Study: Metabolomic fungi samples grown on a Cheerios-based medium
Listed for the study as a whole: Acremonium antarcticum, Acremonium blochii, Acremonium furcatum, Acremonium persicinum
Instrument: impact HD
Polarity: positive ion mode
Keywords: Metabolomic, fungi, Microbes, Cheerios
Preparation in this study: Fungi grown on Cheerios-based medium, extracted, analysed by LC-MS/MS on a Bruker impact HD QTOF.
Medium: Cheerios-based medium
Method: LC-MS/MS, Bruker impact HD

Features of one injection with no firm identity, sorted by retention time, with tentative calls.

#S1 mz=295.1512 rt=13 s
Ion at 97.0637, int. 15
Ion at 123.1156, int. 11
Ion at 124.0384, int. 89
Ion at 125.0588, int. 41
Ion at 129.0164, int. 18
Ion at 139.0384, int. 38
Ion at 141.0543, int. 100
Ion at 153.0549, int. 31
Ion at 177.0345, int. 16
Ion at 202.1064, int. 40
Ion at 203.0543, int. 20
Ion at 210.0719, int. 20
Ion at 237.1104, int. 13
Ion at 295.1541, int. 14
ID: Best ion formula, uncertain: C14H24NaO5+. This spectrum alone may not be enough to confirm it. Estimated probability 0.64.
Annotated peaks: 295.1541 = precursor; 153.0549 = C8H9O3+; 141.0543 = C7H9O3+; 139.0384 = C7H7O3+; 125.0588 = C7H9O2+; 123.1156 = C9H15+; 97.0637 = C6H9O+
Structure candidates for C14H24O5 [M+Na]+, most likely first: CC(=O)OC1CC(C(C)(C)O)C(OC(C)=O)CC1C (0.17); CC(=O)OCC(C)C1OCC(OC(C)=O)C(C)C1C (0.03); CCC1(C(C)C)OC(OC(C)=O)C(OC(C)=O)C1C (0.03); other (0.77)

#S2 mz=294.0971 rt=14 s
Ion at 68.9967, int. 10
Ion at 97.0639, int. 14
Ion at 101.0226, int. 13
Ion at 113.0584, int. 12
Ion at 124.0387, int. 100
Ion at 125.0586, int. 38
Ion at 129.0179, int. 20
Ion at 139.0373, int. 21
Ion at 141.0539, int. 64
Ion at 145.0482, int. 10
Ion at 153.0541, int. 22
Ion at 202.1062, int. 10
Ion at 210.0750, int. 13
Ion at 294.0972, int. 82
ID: Tentative formulas, best first: C14H16NO6+ (84% of fragment height). If right, neutral C14H15NO6, [M+H]+. Under C14H16NO6+: peaks explained: 210.0750 C10H12NO4+, 153.0541 C8H9O3+, 145.0482 C6H9O4+, 141.0539 C7H9O3+, 129.0179 C5H5O4+, 125.0586 C7H9O2+, 124.0387 C6H6NO2+, 113.0584 C6H9O2+, 101.0226 C4H5O3+, 97.0639 C6H9O+, 68.9967 C3HO2+.

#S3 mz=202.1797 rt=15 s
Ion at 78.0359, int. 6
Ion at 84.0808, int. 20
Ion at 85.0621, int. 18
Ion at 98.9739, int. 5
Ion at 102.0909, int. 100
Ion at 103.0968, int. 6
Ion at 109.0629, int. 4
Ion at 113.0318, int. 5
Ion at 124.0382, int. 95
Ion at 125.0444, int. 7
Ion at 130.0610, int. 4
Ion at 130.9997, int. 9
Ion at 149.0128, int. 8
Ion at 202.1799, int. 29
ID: [M+H]+ of C11H23NO2, probably 4-Hydroxy-1-(2-hydroxyethyl)-2,2,6,6-tetramethylpiperidine, CC1(C)CC(O)CC(C)(C)N1CCO. Class: Piperidines. A better scan would help confirm this. Estimated probability 0.73.
Annotated peaks: 202.1799 = precursor; 102.0909 = C5H12NO+; 84.0808 = C5H10N+ tetrahydropyridinium (piperidine type)
Structure candidates for C11H23NO2 [M+H]+, most likely first: 4-Hydroxy-1-(2-hydroxyethyl)-2,2,6,6-tetramethylpiperidine, CC1(C)CC(O)CC(C)(C)N1CCO (0.73); 1-hydroxy-2,2,6-trimethyl-6-propylpiperidin-4-ol, CCCC1(C)CC(O)CC(C)(C)N1O (0.03); other (0.24)

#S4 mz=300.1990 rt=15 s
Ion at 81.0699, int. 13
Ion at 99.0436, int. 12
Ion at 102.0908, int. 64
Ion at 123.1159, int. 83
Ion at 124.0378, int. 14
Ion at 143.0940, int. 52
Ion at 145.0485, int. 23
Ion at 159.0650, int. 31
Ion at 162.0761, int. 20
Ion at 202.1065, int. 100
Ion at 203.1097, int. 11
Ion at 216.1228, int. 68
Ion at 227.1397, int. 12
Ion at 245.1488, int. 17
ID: Reads as magnesium adduct ion (MgC12H31NO4Na+). Estimated probability 0.56.

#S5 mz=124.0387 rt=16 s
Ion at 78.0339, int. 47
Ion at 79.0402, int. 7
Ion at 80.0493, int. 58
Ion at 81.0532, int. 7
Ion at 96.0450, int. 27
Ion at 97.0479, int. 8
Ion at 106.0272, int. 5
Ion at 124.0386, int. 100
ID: Best ion formula, uncertain: C6H6NO2+. May be an in-source fragment. Estimated probability 0.77.
Annotated peaks: 124.0386 = precursor; 96.0450 = C5H6NO+ (CO lost); 80.0493 = C5H6N+ (CO2 lost); 78.0339 = C5H4N+ (CH2O2 lost)

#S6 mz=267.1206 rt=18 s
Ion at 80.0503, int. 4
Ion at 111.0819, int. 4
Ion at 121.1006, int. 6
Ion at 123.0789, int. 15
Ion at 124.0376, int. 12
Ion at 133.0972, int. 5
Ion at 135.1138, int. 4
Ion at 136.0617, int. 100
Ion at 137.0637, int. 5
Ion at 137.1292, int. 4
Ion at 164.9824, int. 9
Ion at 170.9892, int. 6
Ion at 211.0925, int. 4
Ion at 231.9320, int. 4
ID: Best ion formula, uncertain: C10H15N6O3+. Estimated probability 0.72.
Annotated peaks: 211.0925 = C7H11N6O2+ (C3H4O lost); 136.0617 = C5H6N5+; 124.0376 = C4H4N4O+•
Structure candidates for C10H14N6O3 [M+H]+, most likely first: 2-(aminomethyl)-5-(6-aminopurin-9-yl)oxolane-3,4-diol, NCC1OC(n2cnc3c(N)ncnc32)C(O)C1O (0.09); 2'-Amino-2'-deoxyadenosine, Nc1ncnc2c1ncn2C1OC(CO)C(O)C1N (0.06); other (0.85)

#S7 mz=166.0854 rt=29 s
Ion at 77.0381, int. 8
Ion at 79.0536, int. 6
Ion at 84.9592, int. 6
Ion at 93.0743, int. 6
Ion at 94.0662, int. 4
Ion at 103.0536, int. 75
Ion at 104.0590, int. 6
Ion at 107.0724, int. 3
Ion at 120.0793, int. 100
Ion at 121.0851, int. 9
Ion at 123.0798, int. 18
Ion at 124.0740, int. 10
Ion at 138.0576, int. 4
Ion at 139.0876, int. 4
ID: The ion is C9H12NO2+.

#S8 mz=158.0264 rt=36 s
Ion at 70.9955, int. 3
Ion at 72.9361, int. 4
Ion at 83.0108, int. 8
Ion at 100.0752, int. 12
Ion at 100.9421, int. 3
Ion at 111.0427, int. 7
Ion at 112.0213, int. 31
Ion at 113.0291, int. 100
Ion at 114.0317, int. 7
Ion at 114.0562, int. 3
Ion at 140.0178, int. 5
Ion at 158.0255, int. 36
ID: C6H8NO2S+; most likely C6H7NO2S as [M+H]+. No structure assigned. A better scan would help confirm this. Estimated probability 0.85.
Annotated peaks: 158.0255 = precursor; 112.0213 = C5H6NS+ (CH2O2 lost); 111.0427 = C6H7O2+ (HNS lost)

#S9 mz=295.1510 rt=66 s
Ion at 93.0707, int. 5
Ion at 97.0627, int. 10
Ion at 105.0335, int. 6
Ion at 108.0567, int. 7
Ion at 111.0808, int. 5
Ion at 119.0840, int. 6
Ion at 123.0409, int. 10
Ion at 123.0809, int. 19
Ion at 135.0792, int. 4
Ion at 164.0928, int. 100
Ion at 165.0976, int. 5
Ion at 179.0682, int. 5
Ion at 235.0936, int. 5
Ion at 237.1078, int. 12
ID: [M+H]+ of C12H18N6O3, probably Puromycin aminonucleoside, CN(C)c1ncnc2c1ncn2C1OC(CO)C(N)C1O. Estimated probability 0.79.
Annotated peaks: 237.1078 = C9H13N6O2+ (C3H6O lost); 235.0936 = C9H11N6O2+ (C3H8O lost); 164.0928 = C7H10N5+; 111.0808 = C7H11O+; 105.0335 = C7H5O+
Structure candidates for C12H18N6O3 [M+H]+, most likely first: Puromycin aminonucleoside, CN(C)c1ncnc2c1ncn2C1OC(CO)C(N)C1O (0.79); CN(C)c1ncnc2c1ncn2C1OC(CO)C(O)C1N (0.05); other (0.16)

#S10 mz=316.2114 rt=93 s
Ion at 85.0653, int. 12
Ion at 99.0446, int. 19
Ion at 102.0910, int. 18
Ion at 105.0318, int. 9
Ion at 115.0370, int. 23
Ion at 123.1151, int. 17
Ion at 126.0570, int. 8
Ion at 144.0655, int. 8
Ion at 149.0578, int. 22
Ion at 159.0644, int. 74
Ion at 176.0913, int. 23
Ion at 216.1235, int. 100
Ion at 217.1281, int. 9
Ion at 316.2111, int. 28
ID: The ion is C16H30NO5+. A better scan would help confirm this.

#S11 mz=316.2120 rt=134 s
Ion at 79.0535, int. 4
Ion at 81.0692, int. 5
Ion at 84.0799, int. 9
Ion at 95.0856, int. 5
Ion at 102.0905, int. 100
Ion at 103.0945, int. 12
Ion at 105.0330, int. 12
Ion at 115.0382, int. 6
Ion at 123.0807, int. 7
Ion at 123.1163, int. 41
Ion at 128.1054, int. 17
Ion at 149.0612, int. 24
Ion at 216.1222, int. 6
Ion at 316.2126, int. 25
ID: C16H30NO5+; most likely C16H29NO5 as [M+H]+. No structure assigned. Class: Fatty Acyls. Estimated probability 0.88.
Annotated peaks: 316.2126 = precursor; 216.1222 = C10H18NO4+; 123.1163 = C9H15+; 115.0382 = C5H7O3+; 105.0330 = C7H5O+; 102.0905 = C5H12NO+; 95.0856 = C7H11+; 84.0799 = C5H10N+; 81.0692 = C6H9+; 79.0535 = C6H7+
Structure candidates for C16H29NO5 [M+H]+, most likely first: COC(=O)CCC(=O)OCCN1C(C)(C)CC(O)CC1(C)C (0.21); COC(=O)CCC(=O)OC1CC(C)(C)N(CCO)C(C)(C)C1 (in silico) (0.06); other (0.73)

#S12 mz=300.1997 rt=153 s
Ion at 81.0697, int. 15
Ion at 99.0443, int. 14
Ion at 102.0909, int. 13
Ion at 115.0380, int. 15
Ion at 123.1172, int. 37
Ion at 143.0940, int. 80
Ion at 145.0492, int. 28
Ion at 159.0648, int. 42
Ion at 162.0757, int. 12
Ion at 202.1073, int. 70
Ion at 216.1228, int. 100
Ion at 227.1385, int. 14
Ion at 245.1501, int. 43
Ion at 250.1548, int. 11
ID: Low-mass fragments fit 102.0909 C5H12NO+, 99.0443 C5H7O2+, 81.0697 C6H9+.

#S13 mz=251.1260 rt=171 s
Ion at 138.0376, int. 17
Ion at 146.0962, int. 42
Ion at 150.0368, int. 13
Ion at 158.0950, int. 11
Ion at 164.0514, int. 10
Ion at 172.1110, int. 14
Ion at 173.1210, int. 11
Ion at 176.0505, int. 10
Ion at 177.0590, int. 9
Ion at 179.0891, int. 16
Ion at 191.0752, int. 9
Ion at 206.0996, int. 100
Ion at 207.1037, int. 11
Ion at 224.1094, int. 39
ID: Best ion formula, uncertain: C14H19O4+. A better scan would help confirm this. Much of the strong signal is not assigned to this ion.

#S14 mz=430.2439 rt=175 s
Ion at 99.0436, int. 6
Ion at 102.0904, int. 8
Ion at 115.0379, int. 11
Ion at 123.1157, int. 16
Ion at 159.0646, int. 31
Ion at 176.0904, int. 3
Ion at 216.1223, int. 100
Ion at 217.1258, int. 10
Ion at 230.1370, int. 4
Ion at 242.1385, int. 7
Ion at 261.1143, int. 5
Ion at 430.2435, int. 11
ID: [M+H]+ of C21H35NO8, probably COC(=O)CCC(=O)OCCN1C(C)(C)CC(OC(=O)CCC(=O)OC)CC1(C)C. Class: Carboxylic acids and derivatives. Estimated probability 0.78.
Annotated peaks: 430.2435 = precursor; 242.1385 = C12H20NO4+; 216.1223 = C10H18NO4+; 159.0646 = C7H11O4+; 123.1157 = C9H15+; 115.0379 = C5H7O3+; 102.0904 = C5H12NO+; 99.0436 = C5H7O2+
Structure candidates for C21H35NO8 [M+H]+, most likely first: COC(=O)CCC(=O)OCCN1C(C)(C)CC(OC(=O)CCC(=O)OC)CC1(C)C (0.78); other (0.22)

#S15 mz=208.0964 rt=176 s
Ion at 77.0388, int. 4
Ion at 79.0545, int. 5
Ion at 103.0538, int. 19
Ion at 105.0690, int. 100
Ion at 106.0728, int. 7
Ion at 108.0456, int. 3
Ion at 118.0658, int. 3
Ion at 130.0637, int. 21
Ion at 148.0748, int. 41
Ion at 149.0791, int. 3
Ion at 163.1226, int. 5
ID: C11H14NO3+; most likely C11H13NO3 as [M+H]+. No structure assigned. Estimated probability 0.87.
Annotated peaks: 148.0748 = C9H10NO+ (C2H4O2 lost); 130.0637 = C9H8N+ (C2H6O3 lost); 105.0690 = C8H9+; 103.0538 = C8H7+; 79.0545 = C6H7+
Structure candidates for C11H13NO3 [M+H]+, most likely first: methyl 2-oxo-2-(2-phenylethylamino)acetate, COC(=O)C(=O)NCCc1ccccc1 (0.22); 3-oxo-3-(2-phenylethylamino)propanoic acid, O=C(O)CC(=O)NCCc1ccccc1 (in silico) (0.14); other (0.64)

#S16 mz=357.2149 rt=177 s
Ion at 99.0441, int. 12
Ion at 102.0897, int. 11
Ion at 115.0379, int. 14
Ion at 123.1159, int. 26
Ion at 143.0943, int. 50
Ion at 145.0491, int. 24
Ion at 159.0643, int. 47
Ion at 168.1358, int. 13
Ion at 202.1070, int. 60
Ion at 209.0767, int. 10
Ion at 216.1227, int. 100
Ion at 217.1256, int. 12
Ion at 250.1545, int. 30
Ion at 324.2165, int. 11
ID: Reads as magnesium adduct ion (MgC17H34N2O2Cl+). Estimated probability 0.51.

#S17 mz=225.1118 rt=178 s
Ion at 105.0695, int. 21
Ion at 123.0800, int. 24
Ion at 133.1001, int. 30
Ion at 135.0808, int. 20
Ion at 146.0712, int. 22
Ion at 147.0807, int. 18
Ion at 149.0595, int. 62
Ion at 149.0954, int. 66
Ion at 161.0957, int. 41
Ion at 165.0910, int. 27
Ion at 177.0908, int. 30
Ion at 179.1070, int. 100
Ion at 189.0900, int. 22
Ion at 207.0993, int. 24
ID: C12H17O4+; most likely C12H16O4 as [M+H]+. No structure assigned. Class: Azaphilones. Estimated probability 0.97.
Annotated peaks: 189.0900 = C12H13O2+ (2 H2O lost); 177.0908 = C11H13O2+ (CH4O2 lost); 165.0910 = C10H13O2+ (C2H4O2 lost); 161.0957 = C11H13O+ (CH2O2 + H2O lost); 149.0954 = C10H13O+ (C2H4O3 lost); 149.0595 = C9H9O2+ (C3H8O2 lost); 147.0807 = C10H11O+ (C2H6O3 lost); 146.0712 = C10H10O+•; 135.0808 = C9H11O+ (C3H6O3 lost); 133.1001 = C10H13+ (C2H4O4 lost); 105.0695 = C8H9+

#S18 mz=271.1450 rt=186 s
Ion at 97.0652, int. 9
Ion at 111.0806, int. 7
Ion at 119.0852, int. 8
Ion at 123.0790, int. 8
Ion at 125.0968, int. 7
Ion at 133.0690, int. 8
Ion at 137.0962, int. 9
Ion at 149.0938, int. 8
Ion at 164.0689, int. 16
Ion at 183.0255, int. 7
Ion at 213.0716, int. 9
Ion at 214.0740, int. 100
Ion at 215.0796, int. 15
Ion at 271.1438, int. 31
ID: [M+H]+ of C16H18N2O2; best candidate, uncertain: Quinolactacin A, CCC(C)C1N=C(O)c2c1n(C)c1ccccc1c2=O. A better scan would help confirm this. Estimated probability 0.69.
Annotated peaks: 271.1438 = precursor; 214.0740 = C12H10N2O2+•; 137.0962 = C9H13O+; 119.0852 = C9H11+; 111.0806 = C7H11O+; 97.0652 = C6H9O+
Structure candidates for C16H18N2O2 [M+H]+, most likely first: Quinolactacin A, CCC(C)C1N=C(O)c2c1n(C)c1ccccc1c2=O (0.69); other (0.31)

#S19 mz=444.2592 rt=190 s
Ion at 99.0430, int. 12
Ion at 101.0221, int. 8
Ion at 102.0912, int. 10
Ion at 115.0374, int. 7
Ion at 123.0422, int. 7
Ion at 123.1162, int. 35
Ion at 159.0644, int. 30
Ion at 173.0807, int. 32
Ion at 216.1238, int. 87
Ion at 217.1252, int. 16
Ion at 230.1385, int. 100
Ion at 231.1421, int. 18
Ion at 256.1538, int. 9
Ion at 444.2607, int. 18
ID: Best ion formula, uncertain: C22H38NO8+. Estimated probability 0.69.
Annotated peaks: 444.2607 = precursor; 256.1538 = C13H22NO4+; 230.1385 = C11H20NO4+; 173.0807 = C8H13O4+; 159.0644 = C7H11O4+; 123.1162 = C9H15+; 102.0912 = C5H12NO+; 101.0221 = C4H5O3+; 99.0430 = C5H7O2+
Structure candidates for C22H37NO8 [M+H]+, most likely first: CCOC(=O)CCC(=O)OCCN1C(C)(C)CC(OC(=O)CCC(=O)OC)CC1(C)C (in silico) (0.12); other (0.88)

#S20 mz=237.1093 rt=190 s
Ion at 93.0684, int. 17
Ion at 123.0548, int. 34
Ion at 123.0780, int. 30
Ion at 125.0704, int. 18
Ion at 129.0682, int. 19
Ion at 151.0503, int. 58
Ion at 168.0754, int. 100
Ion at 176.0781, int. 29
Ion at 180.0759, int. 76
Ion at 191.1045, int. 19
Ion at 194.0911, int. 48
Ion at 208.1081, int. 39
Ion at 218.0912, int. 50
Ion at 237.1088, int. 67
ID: Tentative formulas, best first: C9H13N6O2+ (67% of fragment height). Low-mass fragments fit 168.0754 C7H10N3O2+.

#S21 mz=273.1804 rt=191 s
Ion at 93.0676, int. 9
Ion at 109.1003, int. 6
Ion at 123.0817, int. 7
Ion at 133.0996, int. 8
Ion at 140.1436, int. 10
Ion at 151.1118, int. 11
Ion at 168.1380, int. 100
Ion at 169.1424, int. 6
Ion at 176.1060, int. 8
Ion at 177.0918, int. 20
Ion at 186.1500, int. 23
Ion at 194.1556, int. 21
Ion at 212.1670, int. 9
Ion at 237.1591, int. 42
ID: Tentative formulas, best first: C13H25N2O4+ (44% of fragment height). If right, neutral C13H24N2O4, [M+H]+. Under C13H25N2O4+: assigned ions: 237.1591 C13H21N2O2+, 176.1060 C11H14NO+, 168.1380 C10H18NO+, 151.1118 C10H15O+, 140.1436 C9H18N+, 109.1003 C8H13+. Precursor loses 2 H2O to 237.1591.

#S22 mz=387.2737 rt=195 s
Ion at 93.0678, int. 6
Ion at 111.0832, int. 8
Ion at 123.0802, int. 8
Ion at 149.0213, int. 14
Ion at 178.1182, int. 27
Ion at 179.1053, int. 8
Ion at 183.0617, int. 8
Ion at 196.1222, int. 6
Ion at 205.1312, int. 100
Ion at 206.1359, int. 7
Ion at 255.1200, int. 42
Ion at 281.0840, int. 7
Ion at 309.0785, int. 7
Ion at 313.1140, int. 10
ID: The ion is C20H36N4NaO2+. A better scan would help confirm this. Estimated probability 0.95.
Annotated peaks: 205.1312 = C10H18N2NaO+; 179.1053 = C11H15O2+

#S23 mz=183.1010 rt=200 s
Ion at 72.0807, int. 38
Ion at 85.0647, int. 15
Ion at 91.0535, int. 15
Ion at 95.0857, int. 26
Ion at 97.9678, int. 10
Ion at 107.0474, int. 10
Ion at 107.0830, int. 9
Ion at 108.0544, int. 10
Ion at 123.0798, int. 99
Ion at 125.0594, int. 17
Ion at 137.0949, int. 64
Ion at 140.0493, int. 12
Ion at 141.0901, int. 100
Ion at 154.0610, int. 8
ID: C10H15O3+; most likely C10H14O3 as [M+H]+. No structure assigned. Estimated probability 0.76.
Annotated peaks: 141.0901 = C8H13O2+ (C2H2O lost); 137.0949 = C9H13O+ (CH2O2 lost); 125.0594 = C7H9O2+ (C3H6O lost); 95.0857 = C7H11+ (C3H4O3 lost); 91.0535 = C7H7+ (C3H8O3 lost); 85.0647 = C5H9O+ (C5H6O2 lost)
Structure candidates for C10H14O3 [M+H]+, most likely first: (5,5-dimethyl-3-oxocyclohexen-1-yl) acetate, CC(=O)OC1=CC(=O)CC(C)(C)C1 (0.10); (1,4-dimethyl-2-oxocyclohex-3-en-1-yl) acetate, CC(=O)OC1(C)CCC(C)=CC1=O (0.09); 2-(2-oxopropyl)-3-propan-2-yl-2H-furan-5-one, CC(=O)CC1OC(=O)C=C1C(C)C (0.04); (6-oxo-2-bicyclo[2.2.1]heptanyl)methyl acetate, CC(=O)OCC1CC2CC(=O)C1C2 (0.04); other (0.73)

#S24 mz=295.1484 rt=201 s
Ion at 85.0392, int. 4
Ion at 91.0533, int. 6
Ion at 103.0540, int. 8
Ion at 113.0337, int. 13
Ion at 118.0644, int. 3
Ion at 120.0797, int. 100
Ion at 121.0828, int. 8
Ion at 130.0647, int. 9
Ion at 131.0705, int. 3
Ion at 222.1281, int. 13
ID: Low-mass fragments fit 130.0647 C9H8N+, 120.0797 C8H10N+, 113.0337 C4H5N2O2+, 103.0540 C8H7+, 91.0533 C7H7+.

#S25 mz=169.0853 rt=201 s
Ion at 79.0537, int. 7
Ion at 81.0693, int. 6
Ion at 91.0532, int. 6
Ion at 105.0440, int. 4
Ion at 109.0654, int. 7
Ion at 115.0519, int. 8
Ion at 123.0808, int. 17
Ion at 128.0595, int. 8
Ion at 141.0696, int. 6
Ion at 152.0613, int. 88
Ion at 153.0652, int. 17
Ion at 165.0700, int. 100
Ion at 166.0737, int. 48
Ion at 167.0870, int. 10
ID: Best ion formula, uncertain: C9H13O3+. A better scan would help confirm this. Much of the strong signal is not assigned to this ion.

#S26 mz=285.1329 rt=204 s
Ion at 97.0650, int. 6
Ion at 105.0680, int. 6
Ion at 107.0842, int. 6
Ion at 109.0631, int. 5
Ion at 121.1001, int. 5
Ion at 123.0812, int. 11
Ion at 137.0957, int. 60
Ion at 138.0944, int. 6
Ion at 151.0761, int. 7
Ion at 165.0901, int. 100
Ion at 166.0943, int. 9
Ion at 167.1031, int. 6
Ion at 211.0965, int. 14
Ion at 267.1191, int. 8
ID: Best ion formula, uncertain: C14H21O6+. Estimated probability 0.88.
Annotated peaks: 211.0965 = C11H15O4+ (C3H6O2 lost); 165.0901 = C10H13O2+; 137.0957 = C9H13O+; 121.1001 = C9H13+; 107.0842 = C8H11+; 97.0650 = C6H9O+

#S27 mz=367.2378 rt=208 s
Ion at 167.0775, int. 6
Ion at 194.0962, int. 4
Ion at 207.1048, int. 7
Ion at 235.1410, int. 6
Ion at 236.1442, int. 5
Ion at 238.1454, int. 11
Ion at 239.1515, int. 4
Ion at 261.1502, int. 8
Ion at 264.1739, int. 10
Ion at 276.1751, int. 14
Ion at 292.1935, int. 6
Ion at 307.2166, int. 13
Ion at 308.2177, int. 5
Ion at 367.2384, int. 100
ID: [M+H]+ of C23H30N2O2, probably Fumigaclavine C, C=CC(C)(C)c1[nH]c2cccc3c2c1CC1C3C(OC(C)=O)C(C)CN1C.

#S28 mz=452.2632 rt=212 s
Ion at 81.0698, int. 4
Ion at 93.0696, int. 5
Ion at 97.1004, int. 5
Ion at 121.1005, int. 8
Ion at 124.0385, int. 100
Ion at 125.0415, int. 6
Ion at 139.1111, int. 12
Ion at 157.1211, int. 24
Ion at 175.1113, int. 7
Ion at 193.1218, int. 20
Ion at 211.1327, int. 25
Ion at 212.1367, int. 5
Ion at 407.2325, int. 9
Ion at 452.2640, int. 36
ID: Low-mass fragments fit 121.1005 C9H13+, 97.1004 C7H13+.

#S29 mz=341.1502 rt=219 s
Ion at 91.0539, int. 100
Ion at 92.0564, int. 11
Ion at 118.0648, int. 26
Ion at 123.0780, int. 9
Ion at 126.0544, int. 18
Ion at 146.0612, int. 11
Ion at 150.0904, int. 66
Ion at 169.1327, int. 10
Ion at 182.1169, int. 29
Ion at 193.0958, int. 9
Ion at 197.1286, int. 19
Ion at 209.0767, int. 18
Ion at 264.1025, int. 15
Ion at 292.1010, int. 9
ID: Best ion formula, uncertain: C19H21N2O4+. Estimated probability 0.52.
Annotated peaks: 193.0958 = C10H13N2O2+; 182.1169 = C10H16NO2+; 150.0904 = C9H12NO+; 126.0544 = C6H8NO2+; 118.0648 = C8H8N+; 91.0539 = C7H7+
